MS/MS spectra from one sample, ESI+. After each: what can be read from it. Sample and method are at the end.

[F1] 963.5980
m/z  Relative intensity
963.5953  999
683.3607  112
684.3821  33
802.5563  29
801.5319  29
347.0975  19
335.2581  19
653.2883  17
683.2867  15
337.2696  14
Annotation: Tentative composition C53H88O13P+. Observed at 892 s.

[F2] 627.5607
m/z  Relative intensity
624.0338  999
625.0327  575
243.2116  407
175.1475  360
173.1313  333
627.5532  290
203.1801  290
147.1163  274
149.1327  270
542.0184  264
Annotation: By mass alone: 149.1327 C11H17+, 147.1163 C11H15+. No confident formula. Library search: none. Observed at 929 s.

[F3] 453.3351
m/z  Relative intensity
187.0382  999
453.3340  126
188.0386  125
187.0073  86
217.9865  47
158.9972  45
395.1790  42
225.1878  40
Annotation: Tentative composition C28H46NaO3+. Another ion of the same compound would help confirm this. Observed at 943 s.

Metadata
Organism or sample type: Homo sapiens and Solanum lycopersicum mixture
Instrument: maXis
Preparation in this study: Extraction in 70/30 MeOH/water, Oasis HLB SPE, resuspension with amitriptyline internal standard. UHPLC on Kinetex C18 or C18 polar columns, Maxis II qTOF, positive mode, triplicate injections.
Sample: extract: 70/30 methanol/water, SPE Oasis HLB; serum percent: 0; material: mixture of human serum (NIST SRM 1950), human fecal extracts and tomato seedling extract
Title: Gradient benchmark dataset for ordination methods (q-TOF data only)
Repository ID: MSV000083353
